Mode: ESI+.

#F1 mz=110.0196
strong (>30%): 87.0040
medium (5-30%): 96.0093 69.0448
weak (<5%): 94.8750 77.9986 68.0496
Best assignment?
Reads as magnesium adduct ion (MgC2H4N3O+). A better scan would help confirm this. Confidence 0.90. RT 471 s.

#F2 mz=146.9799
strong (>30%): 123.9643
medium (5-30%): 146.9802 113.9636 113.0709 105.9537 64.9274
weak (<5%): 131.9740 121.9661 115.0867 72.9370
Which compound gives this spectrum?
Reads as inorganic or metal-containing ion. Confidence 0.80. RT 471 s.

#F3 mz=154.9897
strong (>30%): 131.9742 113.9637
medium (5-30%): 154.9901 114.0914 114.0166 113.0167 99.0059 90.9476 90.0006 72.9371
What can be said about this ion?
Reads as iron adduct ion (FeC4H7N2O+). Confidence 0.91. RT 471 s.

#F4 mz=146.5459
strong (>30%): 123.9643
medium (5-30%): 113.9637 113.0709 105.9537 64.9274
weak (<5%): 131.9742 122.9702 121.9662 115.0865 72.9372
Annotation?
Reads as inorganic or metal-containing ion. Confidence 0.80. RT 472 s.

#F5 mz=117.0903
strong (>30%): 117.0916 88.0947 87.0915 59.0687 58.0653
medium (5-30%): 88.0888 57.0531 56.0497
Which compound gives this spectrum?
Best ion formula, uncertain: C6H13O2+. May be an in-source fragment. RT 472 s.

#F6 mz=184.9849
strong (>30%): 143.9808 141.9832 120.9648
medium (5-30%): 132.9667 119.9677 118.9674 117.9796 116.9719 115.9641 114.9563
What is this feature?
Reads as inorganic or metal-containing ion. Confidence 0.80. RT 473 s.

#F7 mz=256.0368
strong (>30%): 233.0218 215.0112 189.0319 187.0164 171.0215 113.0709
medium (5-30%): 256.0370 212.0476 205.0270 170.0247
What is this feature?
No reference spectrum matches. Formula: undetermined. Precursor loses CO2 to 212.0476. Low-mass fragments fit 113.0709 C5H9N2O+. RT 474 s.

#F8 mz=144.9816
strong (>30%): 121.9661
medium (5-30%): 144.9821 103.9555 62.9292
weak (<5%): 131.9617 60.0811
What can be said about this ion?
Reads as inorganic or metal-containing ion. Confidence 0.80. RT 474 s.

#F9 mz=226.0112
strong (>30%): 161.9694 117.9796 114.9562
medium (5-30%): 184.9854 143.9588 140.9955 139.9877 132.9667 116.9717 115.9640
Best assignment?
Reads as inorganic or metal-containing ion. Confidence 0.80. RT 475 s.

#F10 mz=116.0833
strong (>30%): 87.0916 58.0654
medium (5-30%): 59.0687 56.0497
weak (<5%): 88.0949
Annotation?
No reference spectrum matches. Formula: undetermined. Low-mass fragments fit 58.0654 C3H8N+, 56.0497 C3H6N+. RT 475 s.

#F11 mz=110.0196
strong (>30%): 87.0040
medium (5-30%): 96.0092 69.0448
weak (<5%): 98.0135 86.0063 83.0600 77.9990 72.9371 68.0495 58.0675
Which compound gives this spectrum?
Reads as magnesium adduct ion (MgC2H4N3O+). A better scan would help confirm this. Confidence 0.90. RT 477 s.

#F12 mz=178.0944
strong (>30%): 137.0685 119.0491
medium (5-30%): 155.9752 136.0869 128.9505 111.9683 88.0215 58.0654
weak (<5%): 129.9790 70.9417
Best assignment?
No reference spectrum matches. Formula: undetermined. Low-mass fragments fit 136.0869 C7H10N3+, 58.0654 C3H8N+. RT 477 s.

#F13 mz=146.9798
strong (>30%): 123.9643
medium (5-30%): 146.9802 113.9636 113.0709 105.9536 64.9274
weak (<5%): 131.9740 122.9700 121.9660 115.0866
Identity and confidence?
Reads as inorganic or metal-containing ion. Confidence 0.80. RT 477 s.

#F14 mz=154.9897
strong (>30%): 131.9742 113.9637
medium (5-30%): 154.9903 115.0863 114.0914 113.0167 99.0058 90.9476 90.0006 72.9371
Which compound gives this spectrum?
Reads as iron adduct ion (FeC4H7N2O+). Confidence 0.91. RT 478 s.

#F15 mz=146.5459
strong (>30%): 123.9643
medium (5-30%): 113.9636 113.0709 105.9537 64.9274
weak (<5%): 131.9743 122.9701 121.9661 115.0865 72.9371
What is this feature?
Reads as inorganic or metal-containing ion. Confidence 0.80. RT 478 s.

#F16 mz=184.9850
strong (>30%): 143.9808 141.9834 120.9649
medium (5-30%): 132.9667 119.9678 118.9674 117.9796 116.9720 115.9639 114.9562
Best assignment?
Reads as inorganic or metal-containing ion. Confidence 0.80. RT 479 s.

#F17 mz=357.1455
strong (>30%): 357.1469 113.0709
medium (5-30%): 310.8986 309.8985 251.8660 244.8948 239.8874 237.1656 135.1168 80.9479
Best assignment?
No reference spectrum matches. Formula: undetermined. Low-mass fragments fit 135.1168 C10H15+, 113.0709 C5H9N2O+. RT 479 s.

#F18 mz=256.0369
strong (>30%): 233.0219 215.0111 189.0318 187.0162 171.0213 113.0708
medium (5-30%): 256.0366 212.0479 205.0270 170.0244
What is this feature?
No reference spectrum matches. Formula: undetermined. Precursor loses CO2 to 212.0479. Low-mass fragments fit 113.0708 C5H9N2O+. RT 480 s.

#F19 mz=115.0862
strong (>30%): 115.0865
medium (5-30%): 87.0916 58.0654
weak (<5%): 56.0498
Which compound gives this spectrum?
Ion C5H11N2O+, likely [M+H]+ of C5H10N2O; structure open. Confidence 0.90. RT 480 s.
Candidates for C5H10N2O [M+H]+, with the chance of each: 1,3-Dimethyl-2-imidazolidinone, CN1CCN(C)C1=O, p=0.34; 1-methylpiperazin-2-one, CN1CCNCC1=O, p=0.07; none of these, p=0.59
Annotated peaks: 56.0498: C3H6N+ (loss of C2H5NO); 58.0654: C3H8N+ (loss of C2H3NO); 87.0916: C4H11N2+ (loss of CO); 115.0865: C5H11N2O+ precursor

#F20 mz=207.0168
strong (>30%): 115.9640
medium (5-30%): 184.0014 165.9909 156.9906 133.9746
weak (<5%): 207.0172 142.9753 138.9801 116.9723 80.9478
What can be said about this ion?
Reads as inorganic or metal-containing ion. Confidence 0.80. RT 481 s.

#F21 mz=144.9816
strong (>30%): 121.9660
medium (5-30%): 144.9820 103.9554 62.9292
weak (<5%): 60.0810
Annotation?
Reads as inorganic or metal-containing ion. Confidence 0.80. RT 482 s.

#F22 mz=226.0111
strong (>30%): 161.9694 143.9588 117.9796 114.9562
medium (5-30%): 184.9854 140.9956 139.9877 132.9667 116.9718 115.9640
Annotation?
Reads as inorganic or metal-containing ion. Confidence 0.80. RT 483 s.

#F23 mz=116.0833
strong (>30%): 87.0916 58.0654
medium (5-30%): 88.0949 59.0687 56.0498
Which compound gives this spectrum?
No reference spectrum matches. Formula: undetermined. Low-mass fragments fit 58.0654 C3H8N+, 56.0498 C3H6N+. RT 484 s.

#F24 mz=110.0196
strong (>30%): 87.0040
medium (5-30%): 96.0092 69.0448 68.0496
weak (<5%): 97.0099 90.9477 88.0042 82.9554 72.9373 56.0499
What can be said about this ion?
Reads as magnesium adduct ion (MgC2H4N3O+). A better scan would help confirm this. Confidence 0.90. RT 484 s.

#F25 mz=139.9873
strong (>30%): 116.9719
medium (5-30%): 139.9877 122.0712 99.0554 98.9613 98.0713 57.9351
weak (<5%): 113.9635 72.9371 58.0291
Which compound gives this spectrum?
Reads as inorganic or metal-containing ion. A better scan would help confirm this. Confidence 0.78. RT 484 s.

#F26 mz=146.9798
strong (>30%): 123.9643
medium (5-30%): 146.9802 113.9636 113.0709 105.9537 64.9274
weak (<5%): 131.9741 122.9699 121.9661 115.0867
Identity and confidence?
Reads as inorganic or metal-containing ion. Confidence 0.80. RT 484 s.

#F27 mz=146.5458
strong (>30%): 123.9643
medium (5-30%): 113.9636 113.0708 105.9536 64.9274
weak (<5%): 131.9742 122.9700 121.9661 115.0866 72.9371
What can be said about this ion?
Reads as inorganic or metal-containing ion. Confidence 0.80. RT 485 s.

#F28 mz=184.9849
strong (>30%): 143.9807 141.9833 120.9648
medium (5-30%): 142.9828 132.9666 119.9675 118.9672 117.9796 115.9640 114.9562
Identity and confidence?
Reads as inorganic or metal-containing ion. Confidence 0.80. RT 485 s.

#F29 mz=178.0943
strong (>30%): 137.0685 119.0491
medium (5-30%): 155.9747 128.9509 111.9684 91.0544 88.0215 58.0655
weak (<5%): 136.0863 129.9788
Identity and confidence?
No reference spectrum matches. Formula: undetermined. Low-mass fragments fit 58.0655 C3H8N+. RT 485 s.

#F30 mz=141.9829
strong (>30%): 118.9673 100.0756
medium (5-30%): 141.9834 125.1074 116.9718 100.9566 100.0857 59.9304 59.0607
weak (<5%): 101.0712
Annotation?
Reads as inorganic or metal-containing ion. Confidence 0.80. RT 485 s.

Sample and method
Organism or sample type: Panthera pardus
MS platform: Q Exactive
Preparation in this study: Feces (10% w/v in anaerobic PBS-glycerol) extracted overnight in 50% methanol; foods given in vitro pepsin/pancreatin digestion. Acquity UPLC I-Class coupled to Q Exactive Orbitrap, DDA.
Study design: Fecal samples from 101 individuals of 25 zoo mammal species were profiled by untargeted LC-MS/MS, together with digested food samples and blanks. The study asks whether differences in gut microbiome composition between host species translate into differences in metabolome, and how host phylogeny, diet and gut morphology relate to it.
Method: LC-MS/MS, Q Exactive, DDA
Material: feces
Extract: 50% methanol
Title: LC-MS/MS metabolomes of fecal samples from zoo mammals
Tags: Feces
MassIVE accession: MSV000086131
